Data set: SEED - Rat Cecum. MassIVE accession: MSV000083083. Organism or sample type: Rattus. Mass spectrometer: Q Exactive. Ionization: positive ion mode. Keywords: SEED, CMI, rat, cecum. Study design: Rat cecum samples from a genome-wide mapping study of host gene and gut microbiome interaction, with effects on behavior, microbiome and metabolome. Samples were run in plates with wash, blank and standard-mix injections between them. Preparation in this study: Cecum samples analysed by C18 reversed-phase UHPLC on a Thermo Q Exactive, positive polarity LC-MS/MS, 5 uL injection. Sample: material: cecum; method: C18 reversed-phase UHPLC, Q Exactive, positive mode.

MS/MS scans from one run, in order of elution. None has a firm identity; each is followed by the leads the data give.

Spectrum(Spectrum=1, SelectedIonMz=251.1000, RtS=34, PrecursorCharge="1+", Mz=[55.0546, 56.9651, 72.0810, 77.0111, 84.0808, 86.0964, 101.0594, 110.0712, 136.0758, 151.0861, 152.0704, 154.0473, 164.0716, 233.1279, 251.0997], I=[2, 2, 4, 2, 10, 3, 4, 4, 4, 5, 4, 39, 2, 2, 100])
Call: Best ion formula, uncertain: C10H16N2NaO4+.
Peak formulas, by exact mass: 251.0997 precursor; 154.0473 C5H9NNaO3+ loss of C5H7NO; 152.0704 C8H10NO2+ loss of C2H6NNaO2; 151.0861 C8H11N2O+ loss of C2H5NaO3; 136.0758 C8H10NO+ loss of C2H6NNaO3; 101.0594 C5H9O2+ loss of C5H7N2NaO2; 86.0964 C5H12N+ loss of C5H4NNaO4; 84.0808 C5H10N+ loss of C5H6NNaO4; 77.0111 C2H2N2Na+ loss of C8H14O4; 72.0810 C4H10N+ loss of C6H6NNaO4; 55.0546 C4H7+ loss of C6H9N2NaO4

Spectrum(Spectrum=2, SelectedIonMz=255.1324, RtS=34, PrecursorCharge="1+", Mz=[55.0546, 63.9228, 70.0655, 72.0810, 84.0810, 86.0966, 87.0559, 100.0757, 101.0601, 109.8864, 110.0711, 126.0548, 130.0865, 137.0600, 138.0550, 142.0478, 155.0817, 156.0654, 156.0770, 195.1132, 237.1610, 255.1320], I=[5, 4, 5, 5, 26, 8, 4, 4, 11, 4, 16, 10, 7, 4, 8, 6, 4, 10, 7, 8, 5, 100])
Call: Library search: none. No formula scored well. Low-mass fragments fit 156.0654 C7H10NO3+, 155.0817 C7H11N2O2+, 138.0550 C7H8NO2+, 137.0600 C8H9O2+, 130.0865 C6H12NO2+, 126.0548 C6H8NO2+, 110.0711 C5H8N3+, 101.0601 C5H9O2+, 100.0757 C5H10NO+, 87.0559 C3H7N2O+, 86.0966 C5H12N+, 84.0810 C5H10N+, 72.0810 C4H10N+, 70.0655 C4H8N+, 55.0546 C4H7+.

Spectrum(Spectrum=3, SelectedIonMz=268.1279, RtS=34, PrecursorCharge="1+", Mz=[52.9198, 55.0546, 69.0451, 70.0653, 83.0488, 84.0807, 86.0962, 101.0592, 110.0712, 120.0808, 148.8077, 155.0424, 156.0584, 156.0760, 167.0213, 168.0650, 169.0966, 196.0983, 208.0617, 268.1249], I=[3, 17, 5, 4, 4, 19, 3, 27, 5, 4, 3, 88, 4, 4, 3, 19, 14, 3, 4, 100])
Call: Best ion formula, uncertain: C10H19N3NaO4+.
Peak formulas, by exact mass: 268.1249 precursor; 169.0966 C8H13N2O2+ loss of C2H6NNaO2; 168.0650 C8H10NO3+ loss of C2H9N2NaO; 156.0760 C6H10N3O2+ loss of C4H9NaO2; 155.0424 C4H8N2NaO3+ loss of C6H11NO; 120.0808 C8H10N+ loss of C2H9N2NaO4; 110.0712 C5H8N3+ loss of C5H11NaO4; 101.0592 C5H9O2+ loss of C5H10N3NaO2; 84.0807 C5H10N+ loss of C5H9N2NaO4; 83.0488 C5H7O+ loss of C5H12N3NaO3; 70.0653 C4H8N+ loss of C6H11N2NaO4; 69.0451 C3H5N2+ loss of C7H14NNaO4; 55.0546 C4H7+
Chance of each structure for C10H19N3O4 [M+Na]+: 8% Ile-Asn, CCC(C)C(N)C(=O)NC(CC(N)=O)C(=O)O; 4% leucylasparagine, CC(C)CC(N)C(=O)NC(CC(N)=O)C(=O)O; 88% none of these

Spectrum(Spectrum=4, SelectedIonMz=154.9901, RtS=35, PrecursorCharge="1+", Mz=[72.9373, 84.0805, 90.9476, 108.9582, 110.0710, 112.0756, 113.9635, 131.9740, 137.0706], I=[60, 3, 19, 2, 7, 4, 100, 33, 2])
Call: Likely inorganic or metal-containing ion.

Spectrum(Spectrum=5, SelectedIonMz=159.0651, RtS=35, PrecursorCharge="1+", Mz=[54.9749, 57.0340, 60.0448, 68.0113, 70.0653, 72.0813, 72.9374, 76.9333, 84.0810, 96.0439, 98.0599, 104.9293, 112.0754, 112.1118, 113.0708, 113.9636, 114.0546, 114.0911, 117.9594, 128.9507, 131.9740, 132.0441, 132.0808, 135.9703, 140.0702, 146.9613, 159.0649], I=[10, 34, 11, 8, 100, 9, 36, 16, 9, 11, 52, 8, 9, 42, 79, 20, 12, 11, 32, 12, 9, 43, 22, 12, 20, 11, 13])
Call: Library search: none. No formula scored well. Low-mass fragments fit 114.0546 C5H8NO2+, 113.0708 C5H9N2O+, 98.0599 C5H8NO+, 57.0340 C3H5O+.

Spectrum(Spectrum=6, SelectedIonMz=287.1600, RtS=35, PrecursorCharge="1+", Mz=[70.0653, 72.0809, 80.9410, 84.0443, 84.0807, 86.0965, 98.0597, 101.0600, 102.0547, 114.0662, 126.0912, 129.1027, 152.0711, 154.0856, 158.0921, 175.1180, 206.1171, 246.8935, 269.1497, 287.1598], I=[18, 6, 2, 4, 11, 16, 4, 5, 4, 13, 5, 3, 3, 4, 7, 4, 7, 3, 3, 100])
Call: Best ion formula, uncertain: C13H23N2O5+.
Peak formulas, by exact mass: 287.1598 precursor; 269.1497 C13H21N2O4+ loss of H2O; 206.1171 C12H16NO2+ loss of CH7NO3; 154.0856 C8H12NO2+ loss of C5H11NO3; 152.0711 C8H10NO2+ loss of C5H13NO3; 129.1027 C6H13N2O+ loss of C7H10O4; 126.0912 C7H12NO+ loss of C6H11NO4; 102.0547 C4H8NO2+ loss of C9H15NO3; 101.0600 C5H9O2+ loss of C8H14N2O3; 98.0597 C5H8NO+ loss of C8H15NO4; 86.0965 C5H12N+; 84.0807 C5H10N+; 84.0443 C4H6NO+; 72.0809 C4H10N+; 70.0653 C4H8N+

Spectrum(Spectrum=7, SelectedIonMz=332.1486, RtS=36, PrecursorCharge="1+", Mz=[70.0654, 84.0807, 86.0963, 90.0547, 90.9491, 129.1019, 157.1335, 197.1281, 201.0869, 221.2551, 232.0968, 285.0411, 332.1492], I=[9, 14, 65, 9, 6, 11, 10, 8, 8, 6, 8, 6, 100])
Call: Best ion formula, uncertain: C18H22NO5+. A better scan would help confirm this.
Peak formulas, by exact mass: 332.1492 precursor; 232.0968 C13H14NO3+ loss of C5H8O2; 90.0547 C3H8NO2+; 86.0963 C5H12N+; 84.0807 C5H10N+; 70.0654 C4H8N+
Chance of each structure for C18H21NO5 [M+H]+: 24% Undulatine, COc1c2c(cc3c1OCO3)C13CCN(C2)C1CC(OC)C1OC13; 76% none of these

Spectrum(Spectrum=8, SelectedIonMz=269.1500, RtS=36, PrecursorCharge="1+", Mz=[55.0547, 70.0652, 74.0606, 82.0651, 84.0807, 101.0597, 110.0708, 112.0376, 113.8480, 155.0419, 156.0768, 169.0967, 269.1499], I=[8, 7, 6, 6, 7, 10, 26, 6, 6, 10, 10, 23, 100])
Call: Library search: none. No formula scored well. Low-mass fragments fit 110.0708 C5H8N3+, 101.0597 C5H9O2+, 84.0807 C5H10N+, 82.0651 C5H8N+, 74.0606 C3H8NO+, 70.0652 C4H8N+, 55.0547 C4H7+.
